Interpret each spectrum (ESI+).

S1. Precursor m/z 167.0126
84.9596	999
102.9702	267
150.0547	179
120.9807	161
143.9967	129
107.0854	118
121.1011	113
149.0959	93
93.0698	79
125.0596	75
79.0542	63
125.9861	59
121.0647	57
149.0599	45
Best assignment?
Reads as inorganic or metal-containing ion. A better scan would help confirm this. Estimated probability 0.78. Retention 192 s.

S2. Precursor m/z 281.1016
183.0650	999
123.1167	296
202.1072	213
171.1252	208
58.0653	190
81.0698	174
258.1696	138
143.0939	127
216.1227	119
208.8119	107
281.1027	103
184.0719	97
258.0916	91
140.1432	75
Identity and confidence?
Ion C14H17O6+, likely [M+H]+ of C14H16O6; structure open. Retention 192 s.

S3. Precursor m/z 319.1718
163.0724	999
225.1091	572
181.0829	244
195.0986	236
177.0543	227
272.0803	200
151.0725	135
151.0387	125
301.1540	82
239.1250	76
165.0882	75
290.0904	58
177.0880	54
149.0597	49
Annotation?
Tentatively COCN(CO)c1nc(NCO)nc(N(COC)COC)n1 or a related isomer (C11H22N6O5, [M+H]+). Estimated probability 0.52. Retention 192 s.
Peak assignments: 239.1250 = C9H15N6O2+ (C2H8O3 lost); 225.1091 = C8H13N6O2+ (C3H10O3 lost); 165.0882 = C6H9N6+; 163.0724 = C6H7N6+
Ranked candidates for C11H22N6O5 [M+H]+: COCN(CO)c1nc(NCO)nc(N(COC)COC)n1: 30%; COCNc1nc(N(CO)COC)nc(N(CO)COC)n1: 24%; not listed: 46%

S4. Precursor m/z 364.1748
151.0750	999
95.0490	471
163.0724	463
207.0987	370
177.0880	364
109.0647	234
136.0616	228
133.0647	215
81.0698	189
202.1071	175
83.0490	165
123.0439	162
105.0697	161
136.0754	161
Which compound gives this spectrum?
Best ion formula, uncertain: C19H26NO6+. Estimated probability 0.78. Retention 193 s.
Peak assignments: 202.1071 = C9H16NO4+; 151.0750 = C9H11O2+; 136.0754 = C8H10NO+; 133.0647 = C9H9O+; 123.0439 = C7H7O2+; 109.0647 = C7H9O+; 105.0697 = C8H9+; 95.0490 = C6H7O+; 83.0490 = C5H7O+; 81.0698 = C6H9+

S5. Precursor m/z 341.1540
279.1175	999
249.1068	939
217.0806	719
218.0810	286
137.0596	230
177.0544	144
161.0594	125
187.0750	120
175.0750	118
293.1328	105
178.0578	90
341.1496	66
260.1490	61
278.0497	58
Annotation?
Ion C11H22N6NaO5+, likely [M+Na]+ of C11H22N6O5; structure open. A better scan would help confirm this. Estimated probability 0.71. Retention 194 s.
Peak assignments: 293.1328 = C10H18N6NaO3+ (CH4O2 lost); 279.1175 = C9H16N6NaO3+ (C2H6O2 lost); 249.1068 = C8H14N6NaO2+ (C3H8O3 lost)
Ranked candidates for C11H22N6O5 [M+Na]+: COCNc1nc(N(CO)COC)nc(N(CO)COC)n1: 15%; COCN(CO)c1nc(NCO)nc(N(COC)COC)n1: 13%; not listed: 72%

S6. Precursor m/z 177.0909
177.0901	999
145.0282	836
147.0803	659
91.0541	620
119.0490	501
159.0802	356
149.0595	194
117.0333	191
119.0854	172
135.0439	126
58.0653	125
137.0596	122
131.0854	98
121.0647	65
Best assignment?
Ion formula C11H13O2+; adduct and structure open. Estimated probability 0.99. Retention 195 s.
Peak assignments: 177.0901 = precursor; 159.0802 = C11H11O+ (H2O lost); 149.0595 = C9H9O2+ (C2H4 lost); 147.0803 = C10H11O+ (CH2O lost); 137.0596 = C8H9O2+ (C3H4 lost); 135.0439 = C8H7O2+ (C3H6 lost); 131.0854 = C10H11+ (CH2O2 lost); 121.0647 = C8H9O+ (C3H4O lost); 119.0854 = C9H11+ (C2H2O2 lost); 119.0490 = C8H7O+ (C3H6O lost); 117.0333 = C8H5O+ (C3H8O lost); 91.0541 = C7H7+ (C4H6O2 lost)

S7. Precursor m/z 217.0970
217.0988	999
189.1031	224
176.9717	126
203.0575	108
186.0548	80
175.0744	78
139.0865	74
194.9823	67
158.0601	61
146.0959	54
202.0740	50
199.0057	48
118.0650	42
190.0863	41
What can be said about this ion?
Precursor loses HCN to 190.0863, CO to 189.1031, CH5N to 186.0548. Low-mass fragments fit 146.0959 C10H12N+, 139.0865 C7H11N2O+, 118.0650 C8H8N+. Retention 196 s.

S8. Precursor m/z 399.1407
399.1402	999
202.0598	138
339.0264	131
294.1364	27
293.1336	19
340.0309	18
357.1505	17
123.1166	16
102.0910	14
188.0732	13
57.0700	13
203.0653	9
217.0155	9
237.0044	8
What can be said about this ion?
Ion formula C20H24NaO7+; adduct and structure open. A better scan would help confirm this. Retention 197 s.

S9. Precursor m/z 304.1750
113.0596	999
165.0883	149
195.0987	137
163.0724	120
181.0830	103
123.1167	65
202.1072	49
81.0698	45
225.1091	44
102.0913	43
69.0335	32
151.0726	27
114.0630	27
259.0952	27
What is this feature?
[M+NH4]+ of C14H22O6; best candidate, uncertain: C=C(C)C(=O)OCCOCCOCCOC(=O)C(=C)C. Estimated probability 0.58. Retention 197 s.
Peak assignments: 202.1072 = C9H16NO4+; 123.1167 = C9H15+; 113.0596 = C6H9O2+; 81.0698 = C6H9+
Ranked candidates for C14H22O6 [M+NH4]+: C=C(C)C(=O)OCCOCCOCCOC(=O)C(=C)C: 58%; C=C(C)C(=O)OCCOC(C)OCCOC(=O)C(=C)C: 3%; not listed: 39%

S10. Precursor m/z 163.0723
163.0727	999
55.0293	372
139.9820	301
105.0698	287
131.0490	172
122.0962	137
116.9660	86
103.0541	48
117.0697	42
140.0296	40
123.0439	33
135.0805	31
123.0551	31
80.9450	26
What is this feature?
Low-mass fragments fit 123.0551 C6H7N2O+, 55.0293 C2H3N2+. Retention 197 s.

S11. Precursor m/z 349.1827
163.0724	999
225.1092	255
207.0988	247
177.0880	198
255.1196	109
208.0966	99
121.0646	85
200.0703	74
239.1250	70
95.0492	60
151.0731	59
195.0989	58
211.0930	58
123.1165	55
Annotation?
Tentatively COCN(CO)c1nc(N(CO)CO)nc(N(COC)COC)n1 or a related isomer (C12H24N6O6, [M+H]+). Likely class: Organonitrogen compounds. Estimated probability 0.52. Retention 198 s.
Peak assignments: 255.1196 = C9H15N6O3+ (C3H10O3 lost); 239.1250 = C9H15N6O2+; 211.0930 = C6H15N2O6+; 177.0880 = C7H9N6+; 163.0724 = C6H7N6+; 121.0646 = C8H9O+; 95.0492 = C6H7O+
Ranked candidates for C12H24N6O6 [M+H]+: COCN(CO)c1nc(N(CO)COC)nc(N(CO)COC)n1: 30%; COCN(CO)c1nc(N(CO)CO)nc(N(COC)COC)n1: 26%; not listed: 44%

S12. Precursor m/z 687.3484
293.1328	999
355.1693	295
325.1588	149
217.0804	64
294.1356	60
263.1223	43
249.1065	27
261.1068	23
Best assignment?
Ion C24H48N12NaO10+, likely [2M+Na]+ of C12H24N6O5; structure open. Another ion of the same compound would help confirm this. Estimated probability 0.89. Retention 199 s.
Peak assignments: 355.1693 = C12H24N6NaO5+; 263.1223 = C9H16N6NaO2+; 217.0804 = C7H10N6NaO+

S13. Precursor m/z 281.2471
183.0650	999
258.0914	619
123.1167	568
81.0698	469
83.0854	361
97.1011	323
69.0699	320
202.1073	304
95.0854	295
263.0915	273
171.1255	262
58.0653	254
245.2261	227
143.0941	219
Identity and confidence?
Ion formula C18H33O2+; adduct and structure open. Estimated probability 1.00. Retention 200 s.
Peak assignments: 245.2261 = C18H29+ (2 H2O lost); 123.1167 = C9H15+; 97.1011 = C7H13+; 95.0854 = C7H11+; 83.0854 = C6H11+; 81.0698 = C6H9+; 69.0699 = C5H9+

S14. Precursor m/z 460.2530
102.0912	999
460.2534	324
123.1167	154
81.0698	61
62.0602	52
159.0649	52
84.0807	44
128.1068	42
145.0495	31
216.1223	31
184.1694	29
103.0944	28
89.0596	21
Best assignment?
Best ion formula, uncertain: C22H38NO9+. A better scan would help confirm this. Estimated probability 0.78. Retention 200 s.
Peak assignments: 460.2534 = precursor; 159.0649 = C7H11O4+; 128.1068 = C7H14NO+; 123.1167 = C9H15+; 102.0912 = C5H12NO+; 84.0807 = C5H10N+; 81.0698 = C6H9+; 62.0602 = C2H8NO+

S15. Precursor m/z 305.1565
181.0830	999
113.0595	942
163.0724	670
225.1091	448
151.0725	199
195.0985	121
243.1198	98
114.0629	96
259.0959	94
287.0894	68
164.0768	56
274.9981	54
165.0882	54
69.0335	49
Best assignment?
Low-mass fragments fit 113.0595 C6H9O2+. Ranked ion formulas (unconfirmed): C12H26NaO7+ (56% of fragment height). Retention 200 s.

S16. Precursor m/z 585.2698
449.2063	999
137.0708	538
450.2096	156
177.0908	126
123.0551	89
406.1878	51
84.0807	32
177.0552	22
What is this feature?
Low-mass fragments fit 137.0708 C7H9N2O+, 123.0551 C6H7N2O+. Retention 201 s.

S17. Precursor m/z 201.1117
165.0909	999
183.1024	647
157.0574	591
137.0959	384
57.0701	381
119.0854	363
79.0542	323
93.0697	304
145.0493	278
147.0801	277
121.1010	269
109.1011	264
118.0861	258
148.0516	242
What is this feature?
Precursor loses 2 H2O to 165.0909, 3 H2O to 147.0801, C4H8 to 145.0493, CH2O2 + H2O to 137.0959. Low-mass fragments fit 145.0493 C6H9O4+, 137.0959 C9H13O+, 121.1010 C9H13+, 109.1011 C8H13+, 93.0697 C7H9+, 79.0542 C6H7+, 57.0701 C4H9+. Retention 201 s.

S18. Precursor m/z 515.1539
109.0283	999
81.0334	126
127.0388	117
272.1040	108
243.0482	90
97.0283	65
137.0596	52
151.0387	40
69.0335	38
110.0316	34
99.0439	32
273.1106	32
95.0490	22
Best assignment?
Low-mass fragments fit 137.0596 C8H9O2+, 127.0388 C6H7O3+, 109.0283 C6H5O2+, 97.0283 C5H5O2+, 81.0334 C5H5O+. Retention 202 s.

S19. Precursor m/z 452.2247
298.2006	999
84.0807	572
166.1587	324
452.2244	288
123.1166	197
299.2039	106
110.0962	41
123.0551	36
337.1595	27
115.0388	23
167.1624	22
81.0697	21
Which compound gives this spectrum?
[M+Na]+ of C21H35NO8; best candidate, uncertain: COC(=O)CCC(=O)OCCN1C(C)(C)CC(OC(=O)CCC(=O)OC)CC1(C)C. Estimated probability 0.52. Retention 203 s.
Peak assignments: 452.2244 = precursor; 298.2006 = C16H28NO4+; 166.1587 = C11H20N+; 123.1166 = C9H15+; 110.0962 = C7H12N+; 84.0807 = C5H10N+
Ranked candidates for C21H35NO8 [M+Na]+: COC(=O)CCC(=O)OCCN1C(C)(C)CC(OC(=O)CCC(=O)OC)CC1(C)C: 52%; not listed: 48%

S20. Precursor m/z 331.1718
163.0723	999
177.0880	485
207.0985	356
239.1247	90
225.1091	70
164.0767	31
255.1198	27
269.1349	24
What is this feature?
Best ion formula, uncertain: C12H23N6O5+. Estimated probability 0.78. Retention 203 s.
Peak assignments: 239.1247 = C9H15N6O2+ (C3H8O3 lost); 225.1091 = C8H13N6O2+; 177.0880 = C7H9N6+; 163.0723 = C6H7N6+
Ranked candidates: COCN(COC)c1nc(NC=O)nc(N(COC)COC)n1 as [M+H]+: 8%; COCN(CO)c1nc(N(CO)COC)nc(N(CO)COC)n1 as [M+H-H2O]+: 6%; COCN(CO)c1nc(N(CO)CO)nc(N(COC)COC)n1 as [M+H-H2O]+: 3%; not listed: 83%

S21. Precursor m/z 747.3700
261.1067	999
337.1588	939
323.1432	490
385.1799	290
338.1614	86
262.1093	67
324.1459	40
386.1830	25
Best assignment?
Best ion formula, uncertain: C26H52N12NaO12+. Estimated probability 0.81. Retention 203 s.
Peak assignments: 261.1067 = C9H14N6NaO2+
Ranked candidates for C13H26N6O6 [2M+Na]+: COCN(CO)c1nc(N(CO)COC)nc(N(COC)COC)n1: 30%; COCN(COC)c1nc(N(CO)CO)nc(N(COC)COC)n1: 17%; not listed: 53%

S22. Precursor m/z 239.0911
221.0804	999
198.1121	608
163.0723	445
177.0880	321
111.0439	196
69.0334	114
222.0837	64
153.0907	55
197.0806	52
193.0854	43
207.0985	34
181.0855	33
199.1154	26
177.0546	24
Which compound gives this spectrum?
Ion C12H15O5+, likely [M+H]+ of C12H14O5; structure open. Some main peaks are unassigned, so the spectrum may be mixed. Retention 204 s.

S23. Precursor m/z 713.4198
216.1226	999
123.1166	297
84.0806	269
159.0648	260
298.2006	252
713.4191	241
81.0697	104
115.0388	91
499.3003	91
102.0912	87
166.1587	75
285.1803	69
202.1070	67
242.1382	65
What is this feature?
Best ion formula, uncertain: C36H61N2O12+. Estimated probability 0.67. Retention 207 s.
Peak assignments: 713.4191 = precursor; 499.3003 = C25H43N2O8+; 298.2006 = C16H28NO4+; 285.1803 = C14H25N2O4+; 242.1382 = C12H20NO4+; 216.1226 = C10H18NO4+; 202.1070 = C9H16NO4+; 166.1587 = C11H20N+; 159.0648 = C7H11O4+; 123.1166 = C9H15+; 115.0388 = C5H7O3+; 102.0912 = C5H12NO+; 84.0806 = C5H10N+; 81.0697 = C6H9+

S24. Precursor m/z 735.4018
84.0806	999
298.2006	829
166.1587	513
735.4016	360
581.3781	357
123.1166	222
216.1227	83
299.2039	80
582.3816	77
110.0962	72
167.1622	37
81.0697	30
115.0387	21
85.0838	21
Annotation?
Low-mass fragments fit 166.1587 C11H20N+, 123.1166 C9H15+, 110.0962 C7H12N+, 84.0806 C5H10N+. Commonly read as 84.0806 (lysine or pipecolate immonium), though other structures fit. Retention 207 s.

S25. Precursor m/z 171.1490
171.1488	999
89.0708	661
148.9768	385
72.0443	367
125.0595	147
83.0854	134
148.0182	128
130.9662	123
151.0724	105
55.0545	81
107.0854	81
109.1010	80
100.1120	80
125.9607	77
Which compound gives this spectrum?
Ion C9H19N2O+, likely [M+H]+ of C9H18N2O; structure open. Estimated probability 0.85. Retention 208 s.
Peak assignments: 171.1488 = precursor; 109.1010 = C8H13+ (CH6N2O lost); 107.0854 = C8H11+ (CH8N2O lost); 100.1120 = C6H14N+ (C3H5NO lost); 89.0708 = C3H9N2O+ (C6H10 lost); 83.0854 = C6H11+ (C3H8N2O lost); 72.0443 = C3H6NO+ (C6H13N lost); 55.0545 = C4H7+

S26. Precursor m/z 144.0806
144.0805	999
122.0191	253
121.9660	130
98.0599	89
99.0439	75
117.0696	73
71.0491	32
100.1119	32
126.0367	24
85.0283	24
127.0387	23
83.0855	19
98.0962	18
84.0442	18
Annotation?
Ion formula C10H10N+; adduct and structure open. A better scan would help confirm this. Retention 208 s.

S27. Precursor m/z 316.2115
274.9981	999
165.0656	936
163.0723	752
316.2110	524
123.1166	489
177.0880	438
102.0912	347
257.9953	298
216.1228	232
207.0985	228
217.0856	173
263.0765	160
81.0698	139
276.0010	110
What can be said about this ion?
Best ion formula, uncertain: C16H30NO5+. Some main peaks are unassigned, so the spectrum may be mixed. Retention 209 s.

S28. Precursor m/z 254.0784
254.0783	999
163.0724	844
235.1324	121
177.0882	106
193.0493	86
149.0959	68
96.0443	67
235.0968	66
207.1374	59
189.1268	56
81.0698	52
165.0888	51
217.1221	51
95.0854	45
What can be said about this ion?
Ion formula C13H13NNaO3+; adduct and structure open. Another ion of the same compound would help confirm this. Retention 210 s.

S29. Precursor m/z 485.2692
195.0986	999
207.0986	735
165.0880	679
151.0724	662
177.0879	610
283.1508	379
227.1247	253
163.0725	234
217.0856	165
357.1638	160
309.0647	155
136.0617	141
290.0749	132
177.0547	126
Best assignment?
Low-mass fragments fit 136.0617 C5H6N5+. Retention 210 s.

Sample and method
Instrument: Q Exactive
Extract: ethyl acetate
Method: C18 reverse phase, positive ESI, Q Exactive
Run type: medium control
Material: fungal culture extract
Time: 3 weeks
Dataset: Chemical and Genetic Fungal Diversity
Keywords: LCMS, ALTERNARIA
